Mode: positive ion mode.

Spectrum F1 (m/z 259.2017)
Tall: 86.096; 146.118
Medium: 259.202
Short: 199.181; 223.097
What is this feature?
Tentatively Leu-leu-ome, COC(=O)C(CC(C)C)NC(=O)C(N)CC(C)C or a related isomer (C13H26N2O3, [M+H]+). Likely class: Carboxylic acids and derivatives. Estimated probability 0.51. It comes off at 11.7 min.
Assigned peaks: 86.096 C5H12N+ | 146.118 C7H16NO2+ | 199.181 C11H23N2O+ (loss of C2H4O2) | 259.202 C13H27N2O3+ precursor
Candidates for C13H26N2O3 [M+H]+, with the chance of each: Leu-leu-ome, COC(=O)C(CC(C)C)NC(=O)C(N)CC(C)C 0.51 | other 0.49

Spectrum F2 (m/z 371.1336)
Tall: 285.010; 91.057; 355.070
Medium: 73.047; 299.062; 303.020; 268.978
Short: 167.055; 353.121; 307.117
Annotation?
Reads as siloxane background ion. Estimated probability 0.95. It comes off at 11.7 min.

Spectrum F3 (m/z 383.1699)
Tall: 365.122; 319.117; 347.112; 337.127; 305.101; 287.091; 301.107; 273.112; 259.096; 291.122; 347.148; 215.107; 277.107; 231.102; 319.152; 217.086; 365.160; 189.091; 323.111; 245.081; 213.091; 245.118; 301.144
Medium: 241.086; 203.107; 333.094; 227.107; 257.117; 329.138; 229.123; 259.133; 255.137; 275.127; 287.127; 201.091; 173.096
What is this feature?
C19H27O8+; most likely C19H26O8 as [M+H]+. No structure assigned. Estimated probability 0.92. It comes off at 11.7 min.
Assigned peaks: 173.096 C12H13O+ | 189.091 C12H13O2+ | 201.091 C13H13O2+ | 203.107 C13H15O2+ | 215.107 C14H15O2+ | 217.086 C13H13O3+ | 229.123 C15H17O2+ | 231.102 C14H15O3+ | 245.118 C15H17O3+ | 255.137 C17H19O2+ | 257.117 C16H17O3+ | 259.133 C16H19O3+ | 273.112 C16H17O4+ | 275.127 C16H19O4+ | 277.107 C15H17O5+ | 287.091 C16H15O5+ (loss of C3H12O3) | 287.127 C17H19O4+ (loss of C2H8O4) | 291.122 C16H19O5+ (loss of C3H8O3) | 301.107 C17H17O5+ (loss of C2H10O3) | 301.144 C18H21O4+ (loss of CH6O4) | 305.101 C16H17O6+ (loss of C3H10O2) | 319.117 C17H19O6+ (loss of C2H8O2) | 329.138 C19H21O5+ (loss of 3 H2O) | 347.148 C19H23O6+ (loss of 2 H2O) | 365.160 C19H25O7+ (loss of H2O)

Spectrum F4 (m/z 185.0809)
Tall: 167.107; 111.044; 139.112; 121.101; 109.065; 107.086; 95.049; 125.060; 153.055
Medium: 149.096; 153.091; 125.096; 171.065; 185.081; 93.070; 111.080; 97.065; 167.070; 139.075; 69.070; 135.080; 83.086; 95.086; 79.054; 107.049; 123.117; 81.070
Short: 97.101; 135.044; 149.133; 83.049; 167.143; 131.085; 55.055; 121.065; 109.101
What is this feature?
Ion formula C9H13O4+; adduct and structure open. Estimated probability 0.99. It comes off at 11.8 min.
Assigned peaks: 55.055 C4H7+ | 69.070 C5H9+ | 79.054 C6H7+ | 81.070 C6H9+ | 83.049 C5H7O+ | 83.086 C6H11+ | 93.070 C7H9+ (loss of C2H4O4) | 95.049 C6H7O+ (loss of C3H6O3) | 95.086 C7H11+ (loss of C2H2O4) | 97.065 C6H9O+ (loss of C3H4O3) | 97.101 C7H13+ (loss of C2O4) | 107.049 C7H7O+ (loss of C2H6O3) | 107.086 C8H11+ (loss of CH2O4) | 109.065 C7H9O+ (loss of C2H4O3) | 111.044 C6H7O2+ (loss of C3H6O2) | 111.080 C7H11O+ (loss of C2H2O3) | 121.065 C8H9O+ (loss of CH2O2 + H2O) | 125.060 C7H9O2+ (loss of C2H4O2) | 135.044 C8H7O2+ (loss of CH6O2) | 139.075 C8H11O2+ (loss of CH2O2) | 153.055 C8H9O3+ (loss of CH4O) | 167.070 C9H11O3+ (loss of H2O) | 171.065 C8H11O4+ (loss of CH2) | 185.081 C9H13O4+ precursor

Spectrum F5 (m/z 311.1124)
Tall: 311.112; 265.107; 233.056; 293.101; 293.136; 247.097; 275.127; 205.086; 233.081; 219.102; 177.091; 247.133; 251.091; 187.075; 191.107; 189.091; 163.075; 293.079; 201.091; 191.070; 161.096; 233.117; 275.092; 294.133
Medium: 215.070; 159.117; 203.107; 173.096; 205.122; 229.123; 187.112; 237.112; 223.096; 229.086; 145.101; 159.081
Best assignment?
C15H19O7+; most likely C15H18O7 as [M+H]+. No structure assigned. Estimated probability 0.76. It comes off at 11.8 min.
Assigned peaks: 145.101 C11H13+ | 159.081 C11H11O+ | 159.117 C12H15+ | 161.096 C11H13O+ | 163.075 C10H11O2+ | 173.096 C12H13O+ | 177.091 C11H13O2+ | 187.075 C12H11O2+ | 187.112 C13H15O+ | 189.091 C12H13O2+ | 191.070 C11H11O3+ | 191.107 C12H15O2+ | 201.091 C13H13O2+ | 203.107 C13H15O2+ | 205.086 C12H13O3+ | 205.122 C13H17O2+ | 215.070 C13H11O3+ (loss of C2H8O4) | 219.102 C13H15O3+ (loss of C2H4O4) | 223.096 C12H15O4+ (loss of C3H4O3) | 229.086 C14H13O3+ (loss of CH6O4) | 233.081 C13H13O4+ (loss of C2H6O3) | 233.117 C14H17O3+ (loss of CH2O4) | 237.112 C13H17O4+ (loss of C2H2O3) | 247.097 C14H15O4+ (loss of CH2O2 + H2O) | 251.091 C13H15O5+ (loss of C2H4O2) | 265.107 C14H17O5+ (loss of CH2O2) | 275.092 C15H15O5+ (loss of 2 H2O) | 311.112 C15H19O7+ precursor

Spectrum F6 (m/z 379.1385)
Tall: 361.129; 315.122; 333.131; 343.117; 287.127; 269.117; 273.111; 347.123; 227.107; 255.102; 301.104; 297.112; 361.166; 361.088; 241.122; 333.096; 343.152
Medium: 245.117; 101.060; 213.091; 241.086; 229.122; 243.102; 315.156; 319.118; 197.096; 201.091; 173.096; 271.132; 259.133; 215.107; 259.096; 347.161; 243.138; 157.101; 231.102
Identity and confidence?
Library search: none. No confident formula. Precursor loses 2 H2O to 343.117, C2H6O to 333.096, C2H4O2 to 319.118, CH2O2 + H2O to 315.122. Small ions: 157.101 C12H13+, 101.060 C5H9O2+. It comes off at 11.8 min.

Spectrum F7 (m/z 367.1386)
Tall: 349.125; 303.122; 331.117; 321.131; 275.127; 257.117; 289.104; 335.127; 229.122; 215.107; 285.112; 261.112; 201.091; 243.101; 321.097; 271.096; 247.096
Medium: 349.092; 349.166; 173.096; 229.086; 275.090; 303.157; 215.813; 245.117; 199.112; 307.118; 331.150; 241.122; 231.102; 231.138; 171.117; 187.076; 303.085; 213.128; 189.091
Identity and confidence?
C18H23O8+; most likely C18H22O8 as [M+H]+. No structure assigned. Estimated probability 0.97. It comes off at 11.8 min.
Assigned peaks: 171.117 C13H15+ | 173.096 C12H13O+ | 187.076 C12H11O2+ | 189.091 C12H13O2+ | 199.112 C14H15O+ | 201.091 C13H13O2+ | 213.128 C15H17O+ | 215.107 C14H15O2+ | 229.086 C14H13O3+ | 229.122 C15H17O2+ | 231.102 C14H15O3+ | 231.138 C15H19O2+ | 241.122 C16H17O2+ | 243.101 C15H15O3+ | 245.117 C15H17O3+ | 247.096 C14H15O4+ | 257.117 C16H17O3+ | 261.112 C15H17O4+ | 271.096 C16H15O4+ (loss of C2H8O4) | 275.127 C16H19O4+ (loss of C2H4O4) | 285.112 C17H17O4+ (loss of CH6O4) | 303.122 C17H19O5+ (loss of CH2O2 + H2O) | 307.118 C16H19O6+ (loss of C2H4O2) | 321.097 C16H17O7+ (loss of C2H6O)

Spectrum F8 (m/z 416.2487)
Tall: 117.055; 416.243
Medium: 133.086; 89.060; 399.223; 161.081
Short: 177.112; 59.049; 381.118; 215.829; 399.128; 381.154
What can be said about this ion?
Tentatively COC(=O)COCCOCCOCCOCCOCCOCCOCCO or a related isomer (C17H34O10, [M+NH4]+). Likely class: Carboxylic acids and derivatives. Estimated probability 0.52. It comes off at 11.8 min.
Assigned peaks: 59.049 C3H7O+ | 89.060 C4H9O2+ | 117.055 C5H9O3+ | 133.086 C6H13O3+ | 161.081 C7H13O4+ | 177.112 C8H17O4+ | 399.223 C17H35O10+ (loss of NH3)
Candidates for C17H34O10 [M+NH4]+, with the chance of each: COC(=O)COCCOCCOCCOCCOCCOCCOCCO 0.38 | other 0.62

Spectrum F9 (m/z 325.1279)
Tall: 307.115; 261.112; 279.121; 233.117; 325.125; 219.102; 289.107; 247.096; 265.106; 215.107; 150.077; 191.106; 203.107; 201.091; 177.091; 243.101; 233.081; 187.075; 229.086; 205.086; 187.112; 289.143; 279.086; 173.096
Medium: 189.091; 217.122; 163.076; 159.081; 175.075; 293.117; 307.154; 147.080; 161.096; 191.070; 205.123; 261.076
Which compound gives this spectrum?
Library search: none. No confident formula. Precursor loses 2 H2O to 289.107, C2H6O to 279.086, CH2O2 + H2O to 261.112, C6H10O5 to 163.076. Small ions: 150.077 C6H8N5+. It comes off at 11.8 min.

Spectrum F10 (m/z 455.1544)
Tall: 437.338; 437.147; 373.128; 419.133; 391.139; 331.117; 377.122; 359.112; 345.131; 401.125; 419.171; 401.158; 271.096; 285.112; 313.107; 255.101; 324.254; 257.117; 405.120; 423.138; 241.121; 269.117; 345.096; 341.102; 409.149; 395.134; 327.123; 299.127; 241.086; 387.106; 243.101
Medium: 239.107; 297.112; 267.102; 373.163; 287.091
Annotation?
C21H27O11+; most likely C21H26O11 as [M+H]+. No structure assigned. Estimated probability 0.86. It comes off at 11.8 min.
Assigned peaks: 239.107 C16H15O2+ | 241.086 C15H13O3+ | 241.121 C16H17O2+ | 243.101 C15H15O3+ | 255.101 C16H15O3+ | 257.117 C16H17O3+ | 269.117 C17H17O3+ | 271.096 C16H15O4+ | 285.112 C17H17O4+ | 287.091 C16H15O5+ | 297.112 C18H17O4+ | 299.127 C18H19O4+ | 313.107 C18H17O5+ | 327.123 C19H19O5+ | 331.117 C18H19O6+ | 341.102 C19H17O6+ | 345.096 C18H17O7+ | 359.112 C19H19O7+ (loss of C2H8O4) | 373.128 C20H21O7+ (loss of CH6O4) | 391.139 C20H23O8+ (loss of CH2O2 + H2O) | 395.134 C19H23O9+ (loss of C2H4O2) | 409.149 C20H25O9+ (loss of CH2O2) | 419.133 C21H23O9+ (loss of 2 H2O)

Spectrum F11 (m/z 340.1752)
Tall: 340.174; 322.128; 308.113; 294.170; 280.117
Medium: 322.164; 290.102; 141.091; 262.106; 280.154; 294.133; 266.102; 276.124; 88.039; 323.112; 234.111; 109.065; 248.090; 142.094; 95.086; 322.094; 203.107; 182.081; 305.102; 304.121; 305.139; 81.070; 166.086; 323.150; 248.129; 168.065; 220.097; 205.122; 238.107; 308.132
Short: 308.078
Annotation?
Ion formula C17H26NO6+; adduct and structure open. Estimated probability 0.98. It comes off at 11.9 min.
Assigned peaks: 81.070 C6H9+ | 88.039 C3H6NO2+ | 95.086 C7H11+ | 109.065 C7H9O+ | 141.091 C8H13O2+ | 166.086 C9H12NO2+ | 168.065 C8H10NO3+ | 182.081 C9H12NO3+ | 203.107 C13H15O2+ | 205.122 C13H17O2+ | 220.097 C12H14NO3+ | 238.107 C12H16NO4+ | 248.129 C14H18NO3+ (loss of C3H8O3) | 266.102 C13H16NO5+ (loss of C4H10O) | 276.124 C15H18NO4+ (loss of C2H8O2) | 280.117 C14H18NO5+ (loss of C3H8O) | 280.154 C15H22NO4+ (loss of C2H4O2) | 294.170 C16H24NO4+ (loss of CH2O2) | 305.139 C17H21O5+ (loss of H2O + NH3) | 340.174 C17H26NO6+ precursor

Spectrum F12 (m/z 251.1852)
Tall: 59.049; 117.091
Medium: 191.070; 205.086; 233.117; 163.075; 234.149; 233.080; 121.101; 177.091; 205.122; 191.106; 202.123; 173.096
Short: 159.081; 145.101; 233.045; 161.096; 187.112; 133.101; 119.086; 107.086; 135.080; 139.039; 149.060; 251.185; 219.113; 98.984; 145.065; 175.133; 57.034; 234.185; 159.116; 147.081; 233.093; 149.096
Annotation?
Tentatively Tetrapropylene glycol, CC(O)COC(C)COC(C)COC(C)CO (C12H26O5, [M+H]+). It comes off at 11.9 min.

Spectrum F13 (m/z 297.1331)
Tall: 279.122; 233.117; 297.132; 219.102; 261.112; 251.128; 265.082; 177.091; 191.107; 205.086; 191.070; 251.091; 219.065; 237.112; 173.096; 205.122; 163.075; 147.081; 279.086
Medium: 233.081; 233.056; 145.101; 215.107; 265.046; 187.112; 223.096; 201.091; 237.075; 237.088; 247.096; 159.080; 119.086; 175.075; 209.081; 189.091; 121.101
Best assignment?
C15H21O6+; most likely C15H20O6 as [M+H]+. No structure assigned. Estimated probability 0.91. It comes off at 11.9 min.
Assigned peaks: 119.086 C9H11+ | 121.101 C9H13+ | 145.101 C11H13+ | 147.081 C10H11O+ | 159.080 C11H11O+ | 163.075 C10H11O2+ | 173.096 C12H13O+ | 175.075 C11H11O2+ | 177.091 C11H13O2+ | 187.112 C13H15O+ | 189.091 C12H13O2+ | 191.070 C11H11O3+ | 191.107 C12H15O2+ | 201.091 C13H13O2+ (loss of C2H8O4) | 205.086 C12H13O3+ (loss of C3H8O3) | 205.122 C13H17O2+ (loss of C2H4O4) | 209.081 C11H13O4+ (loss of C4H8O2) | 215.107 C14H15O2+ (loss of CH6O4) | 219.065 C12H11O4+ (loss of C3H10O2) | 219.102 C13H15O3+ (loss of C2H6O3) | 223.096 C12H15O4+ (loss of C3H6O2) | 233.081 C13H13O4+ (loss of C2H8O2) | 233.117 C14H17O3+ (loss of CH2O2 + H2O) | 237.075 C12H13O5+ (loss of C3H8O) | 237.112 C13H17O4+ (loss of C2H4O2) | 247.096 C14H15O4+ (loss of CH6O2) | 251.091 C13H15O5+ (loss of C2H6O) | 251.128 C14H19O4+ (loss of CH2O2) | 261.112 C15H17O4+ (loss of 2 H2O) | 297.132 C15H21O6+ precursor

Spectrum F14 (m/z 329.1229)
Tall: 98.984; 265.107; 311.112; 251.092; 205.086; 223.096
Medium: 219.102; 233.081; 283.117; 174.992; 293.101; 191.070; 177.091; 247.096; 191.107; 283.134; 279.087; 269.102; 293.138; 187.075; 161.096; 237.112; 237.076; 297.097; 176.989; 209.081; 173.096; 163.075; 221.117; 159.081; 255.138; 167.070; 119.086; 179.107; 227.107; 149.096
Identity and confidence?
C15H21O8+; most likely C15H20O8 as [M+H]+. No structure assigned. Estimated probability 0.94. It comes off at 11.9 min.
Assigned peaks: 119.086 C9H11+ | 149.096 C10H13O+ | 159.081 C11H11O+ | 161.096 C11H13O+ | 163.075 C10H11O2+ | 167.070 C9H11O3+ | 173.096 C12H13O+ | 177.091 C11H13O2+ | 179.107 C11H15O2+ | 187.075 C12H11O2+ | 191.070 C11H11O3+ | 191.107 C12H15O2+ | 205.086 C12H13O3+ | 209.081 C11H13O4+ | 219.102 C13H15O3+ | 221.117 C13H17O3+ | 223.096 C12H15O4+ | 233.081 C13H13O4+ (loss of C2H8O4) | 237.076 C12H13O5+ (loss of C3H8O3) | 237.112 C13H17O4+ (loss of C2H4O4) | 247.096 C14H15O4+ (loss of CH6O4) | 251.092 C13H15O5+ (loss of C2H6O3) | 265.107 C14H17O5+ (loss of CH2O2 + H2O) | 269.102 C13H17O6+ (loss of C2H4O2) | 279.087 C14H15O6+ (loss of CH6O2) | 283.117 C14H19O6+ (loss of CH2O2) | 293.101 C15H17O6+ (loss of 2 H2O) | 297.097 C14H17O7+ (loss of CH4O) | 311.112 C15H19O7+ (loss of H2O)

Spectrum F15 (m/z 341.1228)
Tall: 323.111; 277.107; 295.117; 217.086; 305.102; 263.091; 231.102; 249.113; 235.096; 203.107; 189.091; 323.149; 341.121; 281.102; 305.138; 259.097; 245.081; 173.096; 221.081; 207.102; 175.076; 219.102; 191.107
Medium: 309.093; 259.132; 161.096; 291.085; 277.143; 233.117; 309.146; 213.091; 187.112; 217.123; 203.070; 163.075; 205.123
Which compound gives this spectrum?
C16H21O8+; most likely C16H20O8 as [M+H]+. No structure assigned. Estimated probability 0.86. It comes off at 11.9 min.
Assigned peaks: 161.096 C11H13O+ | 163.075 C10H11O2+ | 173.096 C12H13O+ | 175.076 C11H11O2+ | 187.112 C13H15O+ | 189.091 C12H13O2+ | 191.107 C12H15O2+ | 203.070 C12H11O3+ | 203.107 C13H15O2+ | 205.123 C13H17O2+ | 207.102 C12H15O3+ | 213.091 C14H13O2+ | 217.086 C13H13O3+ | 217.123 C14H17O2+ | 219.102 C13H15O3+ | 221.081 C12H13O4+ | 231.102 C14H15O3+ | 233.117 C14H17O3+ | 235.096 C13H15O4+ | 245.081 C14H13O4+ (loss of C2H8O4) | 249.113 C14H17O4+ (loss of C2H4O4) | 259.097 C15H15O4+ (loss of CH6O4) | 263.091 C14H15O5+ (loss of C2H6O3) | 277.107 C15H17O5+ (loss of CH2O2 + H2O) | 281.102 C14H17O6+ (loss of C2H4O2) | 295.117 C15H19O6+ (loss of CH2O2) | 305.102 C16H17O6+ (loss of 2 H2O) | 341.121 C16H21O8+ precursor

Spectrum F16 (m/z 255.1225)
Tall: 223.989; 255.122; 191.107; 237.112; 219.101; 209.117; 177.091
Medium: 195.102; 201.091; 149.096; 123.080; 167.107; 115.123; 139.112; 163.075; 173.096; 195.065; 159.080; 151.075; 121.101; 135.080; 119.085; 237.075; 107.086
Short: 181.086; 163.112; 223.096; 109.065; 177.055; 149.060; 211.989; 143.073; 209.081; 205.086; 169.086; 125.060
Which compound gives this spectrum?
C13H19O5+; most likely C13H18O5 as [M+H]+. No structure assigned. Estimated probability 0.92. It comes off at 11.9 min.
Assigned peaks: 107.086 C8H11+ | 109.065 C7H9O+ | 119.085 C9H11+ | 121.101 C9H13+ | 123.080 C8H11O+ | 125.060 C7H9O2+ | 135.080 C9H11O+ | 139.112 C9H15O+ | 149.060 C9H9O2+ | 149.096 C10H13O+ | 151.075 C9H11O2+ | 159.080 C11H11O+ (loss of C2H8O4) | 163.075 C10H11O2+ (loss of C3H8O3) | 163.112 C11H15O+ (loss of C2H4O4) | 167.107 C10H15O2+ (loss of C3H4O3) | 169.086 C9H13O3+ (loss of C4H6O2) | 173.096 C12H13O+ (loss of CH6O4) | 177.055 C10H9O3+ (loss of C3H10O2) | 177.091 C11H13O2+ (loss of C2H6O3) | 181.086 C10H13O3+ (loss of C3H6O2) | 191.107 C12H15O2+ (loss of CH2O2 + H2O) | 195.065 C10H11O4+ (loss of C3H8O) | 195.102 C11H15O3+ (loss of C2H4O2) | 201.091 C13H13O2+ (loss of 3 H2O) | 205.086 C12H13O3+ (loss of CH6O2) | 209.081 C11H13O4+ (loss of C2H6O) | 209.117 C12H17O3+ (loss of CH2O2) | 219.101 C13H15O3+ (loss of 2 H2O) | 223.096 C12H15O4+ (loss of CH4O) | 237.112 C13H17O4+ (loss of H2O) | 255.122 C13H19O5+ precursor

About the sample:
Listed for the study as a whole: Synechococcus, environmental samples
Mass spectrometer: Q Exactive HF
Preparation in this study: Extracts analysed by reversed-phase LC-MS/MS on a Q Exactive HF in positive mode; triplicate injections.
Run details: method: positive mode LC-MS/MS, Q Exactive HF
Data set: DOM Interlab-LCMS 2021 - Lab24
Keywords: InterLab Study, DOM
